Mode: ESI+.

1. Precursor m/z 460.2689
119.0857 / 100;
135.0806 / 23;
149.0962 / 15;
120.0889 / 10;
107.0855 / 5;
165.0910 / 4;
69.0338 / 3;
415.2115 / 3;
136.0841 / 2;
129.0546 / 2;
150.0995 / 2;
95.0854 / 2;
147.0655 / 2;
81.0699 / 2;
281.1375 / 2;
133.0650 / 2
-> By mass alone: 119.0857 C9H11+. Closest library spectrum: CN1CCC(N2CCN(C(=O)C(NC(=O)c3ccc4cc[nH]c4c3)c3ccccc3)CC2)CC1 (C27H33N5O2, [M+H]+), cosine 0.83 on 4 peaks; too weak to name it. RT 295 s.

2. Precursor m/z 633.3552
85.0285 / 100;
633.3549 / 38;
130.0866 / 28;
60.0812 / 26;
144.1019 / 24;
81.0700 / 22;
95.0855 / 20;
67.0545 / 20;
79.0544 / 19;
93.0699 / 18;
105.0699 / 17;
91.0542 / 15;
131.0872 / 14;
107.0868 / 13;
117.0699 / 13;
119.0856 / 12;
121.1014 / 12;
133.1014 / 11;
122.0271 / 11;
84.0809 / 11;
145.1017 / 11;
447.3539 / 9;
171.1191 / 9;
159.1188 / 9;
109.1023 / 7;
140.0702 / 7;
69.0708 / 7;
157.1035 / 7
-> By mass alone: 145.1017 C11H13+, 133.1014 C10H13+, 121.1014 C9H13+, 119.0856 C9H11+, 117.0699 C9H9+, 109.1023 C8H13+, 107.0868 C8H11+, 105.0699 C8H9+, 95.0855 C7H11+, 93.0699 C7H9+, 91.0542 C7H7+, 85.0285 C4H5O2+, 84.0809 C5H10N+, 81.0700 C6H9+, 79.0544 C6H7+, 69.0708 C5H9+, 67.0545 C5H7+, 60.0812 C3H10N+. RT 296 s.

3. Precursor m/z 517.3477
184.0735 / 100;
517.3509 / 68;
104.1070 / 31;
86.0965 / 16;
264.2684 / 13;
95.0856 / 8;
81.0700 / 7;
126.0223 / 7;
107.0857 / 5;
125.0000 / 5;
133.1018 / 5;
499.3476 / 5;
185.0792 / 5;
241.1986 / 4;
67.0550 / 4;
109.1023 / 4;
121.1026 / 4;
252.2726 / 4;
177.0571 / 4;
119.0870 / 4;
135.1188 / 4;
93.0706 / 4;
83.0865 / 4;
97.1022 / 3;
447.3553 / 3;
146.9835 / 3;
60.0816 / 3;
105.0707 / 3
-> By mass alone: 107.0857 C8H11+, 104.1070 C5H14NO+, 95.0856 C7H11+, 86.0965 C5H12N+, 81.0700 C6H9+. RT 296 s.

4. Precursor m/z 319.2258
273.2208 / 100 = C19H29O+;
81.0700 / 84 = C6H9+;
139.1120 / 82 = C9H15O+;
121.1013 / 81 = C9H13+;
93.0699 / 60 = C7H9+;
60.0448 / 59;
107.0856 / 58 = C8H11+;
255.2104 / 56 = C19H27+;
147.1170 / 52 = C11H15+;
133.1013 / 51 = C10H13+;
123.1170 / 50 = C9H15+;
109.1013 / 47 = C8H13+;
95.0855 / 47 = C7H11+;
149.1326 / 43 = C11H17+;
135.1170 / 41 = C10H15+;
151.1118 / 38 = C10H15O+;
215.1795 / 31 = C16H23+;
67.0545 / 31 = C5H7+;
105.0699 / 30 = C8H9+;
301.2154 / 29 = C20H29O2+;
173.1325 / 28 = C13H17+;
125.0964 / 27 = C8H13O+;
193.1228 / 27 = C12H17O2+;
199.1487 / 26 = C15H19+;
274.2240 / 24;
159.1169 / 23 = C12H15+;
243.2104 / 22 = C18H27+;
119.0857 / 21 = C9H11+
-> Likely formula C20H30O3 ([M+H]+, ion C20H31O3+). RT 297 s.
Candidates, with the chance of each: 0.10 Steviol, C=C1CC23CCC4C(C)(C(=O)O)CCCC4(C)C2CCC1(O)C3 as [M+H]+; 0.08 Isosteviol, CC12CCC3C(CCC4C(C)(C(=O)O)CCCC34C)(CC1=O)C2 as [M+H]+; 0.06 C=C1CCC2C(C)(C(=O)O)CCCC2(C)C1CCC(=CCO)CO as [M+H-H2O]+; 0.03 C=C1CCC2C(C)(C(=O)O)CCCC2(C)C1CCC1=CCOC1 as [M+H]+; 0.73 not listed

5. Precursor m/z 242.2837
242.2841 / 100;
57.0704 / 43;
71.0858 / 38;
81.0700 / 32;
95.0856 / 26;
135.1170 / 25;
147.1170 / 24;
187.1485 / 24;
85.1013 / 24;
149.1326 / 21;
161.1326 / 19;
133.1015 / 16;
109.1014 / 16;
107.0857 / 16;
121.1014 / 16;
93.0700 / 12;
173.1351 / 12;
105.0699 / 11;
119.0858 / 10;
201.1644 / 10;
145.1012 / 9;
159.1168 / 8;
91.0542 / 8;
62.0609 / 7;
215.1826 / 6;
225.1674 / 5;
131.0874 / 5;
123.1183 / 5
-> The ion is C16H36N+. A better scan would help confirm this. RT 299 s.

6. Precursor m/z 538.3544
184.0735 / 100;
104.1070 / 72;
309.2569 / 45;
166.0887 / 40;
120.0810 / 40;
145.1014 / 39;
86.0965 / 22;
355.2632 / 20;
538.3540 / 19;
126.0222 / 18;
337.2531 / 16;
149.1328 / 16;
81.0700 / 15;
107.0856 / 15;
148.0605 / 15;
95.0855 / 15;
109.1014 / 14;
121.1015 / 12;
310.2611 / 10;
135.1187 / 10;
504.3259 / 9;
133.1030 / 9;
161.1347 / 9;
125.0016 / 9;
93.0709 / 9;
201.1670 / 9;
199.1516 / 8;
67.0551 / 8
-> By mass alone: 149.1328 C11H17+, 145.1014 C11H13+, 121.1015 C9H13+, 120.0810 C8H10N+, 109.1014 C8H13+, 107.0856 C8H11+, 104.1070 C5H14NO+, 95.0855 C7H11+, 93.0709 C7H9+, 86.0965 C5H12N+, 81.0700 C6H9+, 67.0551 C5H7+. RT 299 s.

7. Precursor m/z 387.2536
149.0961 / 100 = C10H13O+;
387.2522 / 86 = precursor;
351.2323 / 83 = C24H31O2+;
325.2581 / 68;
369.2413 / 62 = C24H33O3+;
371.2585 / 61;
81.0700 / 60 = C6H9+;
147.1189 / 59;
173.0988 / 59;
95.0855 / 57 = C7H11+;
353.2469 / 53;
121.0649 / 52 = C8H9O+;
121.1027 / 47;
107.0855 / 46 = C8H11+;
159.1189 / 46;
145.1013 / 46 = C11H13+;
135.1171 / 41 = C10H15+;
147.0807 / 41 = C10H11O+;
333.2213 / 40 = C24H29O+;
133.1013 / 39 = C10H13+;
109.1012 / 39 = C8H13+;
199.1485 / 34 = C15H19+;
93.0700 / 32 = C7H9+;
105.0711 / 31 = C8H9+;
177.1276 / 29 = C12H17O+;
119.0859 / 29 = C9H11+;
335.2368 / 29;
85.0648 / 27 = C5H9O+
-> Ion formula probably C24H35O4+. RT 300 s.
Candidates for C24H34O4 [M+H]+, with the chance of each: 0.10 CC(CCC(=O)O)C1CCC2C3CC(=O)C4=CC(=O)CCC4(C)C3CCC12C (in silico); 0.07 CC(CCC(=O)O)C1CCC2C3C(=O)C=C4C=C(O)CCC4(C)C3CCC12C; 0.83 not listed

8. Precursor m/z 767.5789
357.2785 / 100 = C24H37O2+;
358.2819 / 29;
339.2680 / 14 = C24H35O+;
215.1794 / 10 = C16H23+;
135.1169 / 9 = C10H15+;
81.0699 / 8 = C6H9+;
161.1323 / 7 = C12H17+;
195.1382 / 7 = C12H19O2+;
149.1325 / 7 = C11H17+;
321.2569 / 7 = C24H33+;
95.0854 / 7 = C7H11+;
147.1168 / 7 = C11H15+;
221.1534 / 6 = C14H21O2+;
247.1689 / 6 = C16H23O2+;
243.2104 / 6 = C18H27+;
175.1482 / 6 = C13H19+;
121.1012 / 6 = C9H13+;
109.1012 / 6 = C8H13+;
107.0855 / 5 = C8H11+;
189.1639 / 5 = C14H21+;
229.1946 / 5 = C17H25+;
275.1998 / 5 = C18H27O2+;
201.1639 / 4 = C15H21+;
340.2713 / 4;
261.1843 / 4 = C17H25O2+;
163.1480 / 4 = C12H19+;
133.1013 / 4;
181.1223 / 4
-> [M+H]+ of C48H78O7; a weak lead is CC(CCC(=O)OC1CCC2(C)C(CCC3C2CC(O)C2(C)C(C(C)CCC(=O)O)CCC32)C1)C1CCC2C3CCC4CC(O)CCC4(C)C3CC(O)C12C or something close to it. Class: Steroids and steroid derivatives. RT 302 s.

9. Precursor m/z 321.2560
321.2573 / 100 = precursor;
95.0855 / 11 = C7H11+;
105.0700 / 11 = C8H9+;
159.1169 / 10 = C12H15+;
81.0700 / 10 = C6H9+;
121.1013 / 10 = C9H13+;
131.0858 / 8 = C10H11+;
109.1013 / 8 = C8H13+;
107.0856 / 7 = C8H11+;
145.1014 / 7 = C11H13+;
93.0709 / 7 = C7H9+;
203.1795 / 6 = C15H23+;
119.0858 / 6 = C9H11+;
225.1636 / 6 = C17H21+;
173.1326 / 6 = C13H17+;
135.1188 / 5;
265.1945 / 5 = C20H25+;
211.1482 / 5 = C16H19+;
217.1952 / 5 = C16H25+;
157.1013 / 5 = C12H13+;
133.1016 / 5 = C10H13+;
279.2099 / 5 = C21H27+;
161.1325 / 5 = C12H17+;
171.1168 / 5 = C13H15+;
147.1189 / 5;
213.1644 / 4 = C16H21+;
199.1487 / 4 = C15H19+;
91.0551 / 4 = C7H7+
-> Ion formula probably C24H33+. The call may need more than this one scan. RT 302 s.
Candidates for C24H36O2 [M+H-2H2O]+, with the chance of each: 0.20 CC12CCC(O)CC1=CC(O)C1C2CCC2(C)C(C3=CCCC3)CCC12; 0.04 CC#CC(C)(O)C1CCC2C3CC=C4CC(O)CCC4(C)C3CCC21C; 0.04 CC12CCC(C3=CCCC3)CC1=CC(O)C1C2CCC2(C)C(O)CCC12; 0.72 not listed

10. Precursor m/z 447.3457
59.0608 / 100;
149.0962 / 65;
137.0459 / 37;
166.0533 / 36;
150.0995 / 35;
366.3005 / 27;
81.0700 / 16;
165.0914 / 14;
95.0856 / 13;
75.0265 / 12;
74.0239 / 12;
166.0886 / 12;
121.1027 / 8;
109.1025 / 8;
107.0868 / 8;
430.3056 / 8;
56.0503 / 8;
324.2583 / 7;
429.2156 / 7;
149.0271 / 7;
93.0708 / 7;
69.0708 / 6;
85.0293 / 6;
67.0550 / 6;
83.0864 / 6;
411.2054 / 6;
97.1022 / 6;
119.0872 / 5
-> The ion is C28H47O4+. A better scan would help confirm this. Much of the strong signal is not assigned to this ion. RT 302 s.

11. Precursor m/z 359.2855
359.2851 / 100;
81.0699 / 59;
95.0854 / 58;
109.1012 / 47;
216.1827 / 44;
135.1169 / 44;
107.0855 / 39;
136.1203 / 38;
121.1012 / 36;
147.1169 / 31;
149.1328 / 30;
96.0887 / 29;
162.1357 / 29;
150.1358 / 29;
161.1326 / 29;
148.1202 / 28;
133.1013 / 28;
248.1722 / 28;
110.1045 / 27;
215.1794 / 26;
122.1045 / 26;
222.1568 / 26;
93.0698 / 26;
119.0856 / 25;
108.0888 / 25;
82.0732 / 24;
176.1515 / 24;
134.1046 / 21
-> By mass alone: 149.1328 C11H17+, 147.1169 C11H15+, 135.1169 C10H15+, 133.1013 C10H13+, 121.1012 C9H13+, 119.0856 C9H11+, 109.1012 C8H13+, 107.0855 C8H11+, 95.0854 C7H11+, 93.0698 C7H9+, 81.0699 C6H9+. RT 302 s.

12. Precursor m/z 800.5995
355.2628 / 100 = C24H35O2+;
373.2734 / 59 = C24H37O3+;
408.3107 / 54 = C24H42NO4+;
357.2780 / 48 = C24H37O2+;
356.2662 / 35;
337.2518 / 33 = C24H33O+;
374.2769 / 20;
409.3140 / 18;
338.2553 / 11;
319.2413 / 7 = C24H31+;
339.2670 / 6 = C24H35O+;
358.2816 / 6;
213.1638 / 5 = C16H21+;
375.2838 / 5;
135.1168 / 4;
147.1168 / 4;
161.1323 / 4;
410.3215 / 4;
215.1793 / 3;
107.0854 / 3;
247.1687 / 3;
391.2840 / 3;
121.1011 / 3;
159.1167 / 3;
195.1380 / 3;
175.1481 / 3;
221.1533 / 3;
95.0854 / 3
-> Ion formula probably C48H82NO8+. Another ion of the same compound would help confirm this. RT 303 s.

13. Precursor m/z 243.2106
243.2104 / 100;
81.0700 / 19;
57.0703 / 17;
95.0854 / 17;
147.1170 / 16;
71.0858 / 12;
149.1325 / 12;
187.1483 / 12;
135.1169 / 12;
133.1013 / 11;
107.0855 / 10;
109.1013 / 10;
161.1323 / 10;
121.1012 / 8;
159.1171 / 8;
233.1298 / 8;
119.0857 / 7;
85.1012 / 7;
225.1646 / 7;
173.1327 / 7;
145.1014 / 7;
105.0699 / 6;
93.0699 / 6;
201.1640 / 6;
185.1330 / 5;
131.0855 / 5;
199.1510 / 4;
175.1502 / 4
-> Mass differences fit C3H6 to 201.1640, C4H8 to 187.1483. By mass alone: 173.1327 C13H17+, 161.1323 C12H17+, 159.1171 C12H15+, 149.1325 C11H17+, 147.1170 C11H15+, 145.1014 C11H13+, 135.1169 C10H15+, 133.1013 C10H13+, 131.0855 C10H11+, 121.1012 C9H13+, 119.0857 C9H11+, 109.1013 C8H13+, 107.0855 C8H11+, 105.0699 C8H9+, 95.0854 C7H11+, 93.0699 C7H9+, 85.1012 C6H13+, 81.0700 C6H9+, 71.0858 C5H11+, 57.0703 C4H9+. RT 303 s.

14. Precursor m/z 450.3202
60.0448 / 100;
355.2629 / 88 = C24H35O2+;
337.2520 / 40 = C24H33O+;
357.2781 / 29 = C24H37O2+;
373.2735 / 28 = C24H37O3+;
356.2664 / 26;
338.2554 / 12;
61.0400 / 10;
319.2415 / 10 = C24H31+;
374.2772 / 9;
213.1638 / 8 = C16H21+;
59.0608 / 8;
147.1169 / 6 = C11H15+;
121.1012 / 6 = C9H13+;
159.1168 / 6 = C12H15+;
107.0854 / 6 = C8H11+;
135.1169 / 6 = C10H15+;
161.1324 / 6 = C12H17+;
81.0699 / 5 = C6H9+;
133.1012 / 5 = C10H13+;
95.0855 / 5 = C7H11+;
104.1070 / 5;
227.1793 / 5 = C17H23+;
447.3468 / 5;
247.1689 / 4 = C16H23O2+;
339.2663 / 4 = C24H35O+;
109.1012 / 4 = C8H13+;
215.1794 / 4
-> Ion formula probably C26H44NO5+. RT 303 s.

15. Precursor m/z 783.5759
357.2785 / 100 = C24H37O2+;
355.2630 / 28 = C24H35O2+;
358.2820 / 19;
339.2678 / 15 = C24H35O+;
356.2664 / 15;
373.2736 / 13 = C24H37O3+;
337.2520 / 11 = C24H33O+;
215.1794 / 9 = C16H23+;
135.1169 / 8 = C10H15+;
161.1323 / 6 = C12H17+;
195.1382 / 6 = C12H19O2+;
221.1535 / 6 = C14H21O2+;
374.2768 / 6;
175.1482 / 6 = C13H19+;
81.0699 / 6 = C6H9+;
147.1169 / 6 = C11H15+;
247.1689 / 5 = C16H23O2+;
149.1326 / 5 = C11H17+;
321.2570 / 5 = C24H33+;
121.1012 / 5 = C9H13+;
338.2555 / 5;
243.2104 / 5 = C18H27+;
95.0855 / 5 = C7H11+;
109.1012 / 5 = C8H13+;
229.1947 / 4 = C17H25+;
107.0855 / 4 = C8H11+;
189.1639 / 4 = C14H21+;
261.1844 / 4 = C17H25O2+
-> [M+H]+ of C48H78O8; a weak lead is CC(CCC(=O)O)C1CCC2C3C(O)CC4CC(OC(=O)CCC(C)C5CCC6C7C(O)CC8CC(O)CCC8(C)C7CC(O)C56C)CCC4(C)C3CCC12C or something close to it. RT 304 s.
Candidates for C48H78O8 [M+H]+, with the chance of each: 0.38 CC(CCC(=O)O)C1CCC2C3C(O)CC4CC(OC(=O)CCC(C)C5CCC6C7C(O)CC8CC(O)CCC8(C)C7CC(O)C56C)CCC4(C)C3CCC12C; 0.10 CC(CCC(=O)OC1CCC2(C)C(C1)CC(O)C1C2CC(O)C2(C)C(C(C)CCC(=O)O)CCC12)C1CCC2C3CCC4CC(O)CCC4(C)C3CC(O)C12C; 0.07 CC(CCC(=O)OC1CCC2(C)C(C1)CC(O)C1C2CC(O)C2(C)C(C(C)CCC(=O)O)CCC12)C1CCC2C3C(O)CC4CC(O)CCC4(C)C3CCC12C; 0.45 not listed

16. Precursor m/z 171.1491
171.1492 / 100 = precursor;
89.0710 / 85 = C3H9N2O+;
72.0446 / 55 = C3H6NO+;
83.0857 / 17 = C6H11+;
55.0547 / 9 = C4H7+;
86.0965 / 6 = C5H12N+;
131.0872 / 4;
69.0707 / 4 = C5H9+;
67.0550 / 3;
97.1020 / 3;
90.0752 / 3;
107.0866 / 3;
148.9784 / 2
-> Likely formula C9H18N2O ([M+H]+, ion C9H19N2O+). RT 305 s.
Candidates for C9H18N2O [M+H]+, with the chance of each: 0.16 3-Cyclohexyl-1,1-dimethylurea, CN(C)C(=O)NC1CCCCC1; 0.84 not listed

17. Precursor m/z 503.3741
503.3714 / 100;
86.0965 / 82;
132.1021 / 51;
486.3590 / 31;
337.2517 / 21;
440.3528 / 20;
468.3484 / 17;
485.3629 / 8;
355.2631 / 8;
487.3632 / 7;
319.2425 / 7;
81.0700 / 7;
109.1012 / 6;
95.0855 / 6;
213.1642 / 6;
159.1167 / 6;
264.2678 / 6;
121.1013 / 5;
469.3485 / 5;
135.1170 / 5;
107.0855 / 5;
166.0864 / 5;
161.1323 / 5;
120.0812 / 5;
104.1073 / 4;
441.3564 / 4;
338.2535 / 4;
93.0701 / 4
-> Mass differences fit H2O to 485.3629. By mass alone: 161.1323 C12H17+, 159.1167 C12H15+, 135.1170 C10H15+, 121.1013 C9H13+, 120.0812 C8H10N+, 109.1012 C8H13+, 107.0855 C8H11+, 104.1073 C5H14NO+, 95.0855 C7H11+, 86.0965 C5H12N+, 81.0700 C6H9+. RT 307 s.

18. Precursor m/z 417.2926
145.0609 / 100 = C5H9N2O3+;
106.0499 / 51 = C3H8NO3+;
312.2523 / 26 = C18H34NO3+;
237.2211 / 19 = C16H29O+;
399.2910 / 17;
60.0448 / 14 = C2H6NO+;
116.0344 / 13 = C4H6NO3+;
284.2578 / 12 = C17H34NO2+;
95.0855 / 12 = C7H11+;
266.2475 / 12 = C17H32NO+;
381.2741 / 11 = C21H37N2O4+;
81.0700 / 11 = C6H9+;
163.0712 / 11 = C5H11N2O4+;
399.3327 / 10;
149.0960 / 9 = C10H13O+;
121.1012 / 8 = C9H13+;
109.1013 / 7 = C8H13+;
97.1011 / 7 = C7H13+;
135.1171 / 7 = C10H15+;
313.2556 / 7;
69.0701 / 7 = C5H9+;
83.0856 / 6 = C6H11+;
146.0645 / 6;
119.0858 / 6 = C9H11+;
161.1326 / 6 = C12H17+;
107.0856 / 5 = C8H11+;
88.0394 / 5 = C3H6NO2+;
187.0714 / 5 = C7H11N2O4+
-> Likely formula C21H40N2O6 ([M+H]+, ion C21H41N2O6+). A better scan would help confirm this. RT 308 s.
Candidates for C21H40N2O6 [M+H]+, with the chance of each: 0.11 CCCCCCCCCCCCCC(O)CC(=O)NCC(=O)NC(CO)C(=O)O (in silico); 0.04 CC(C)CCCCCCCCCCC(O)CC(=O)NCC(=O)NC(CO)C(=O)O (in silico); 0.85 not listed

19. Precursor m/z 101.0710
59.0608 / 100 = C2H7N2+;
60.0448 / 28 = C2H6NO+;
56.9653 / 19;
79.0181 / 8;
88.0232 / 6;
101.0710 / 5 = precursor;
85.0285 / 3;
56.0499 / 2;
55.0547 / 2
-> Likely formula C4H8N2O ([M+H]+, ion C4H9N2O+). RT 308 s.
Candidates for C4H8N2O [M+H]+, with the chance of each: 0.19 N-(1-aminoethenyl)acetamide, C=C(N)NC(C)=O; 0.07 N-(methyliminomethyl)acetamide, CN=CNC(C)=O; 0.74 not listed

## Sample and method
Organism: Mus musculus
Mass spectrometer: Q-Exactive
Preparation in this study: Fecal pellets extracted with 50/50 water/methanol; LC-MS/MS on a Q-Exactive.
Genotype: LDLR knockout
Latitude and longitude as deposited: 32.84 N, 117.26 W
Extract: 50/50 water/methanol
Material: feces
Treatment: room air control
Cage: 3
Time: collection 11
Medium: high-fat diet
Dose: 8 weeks
Setting: On counter
Data set: Mouse Fecal Metabolites
Accession: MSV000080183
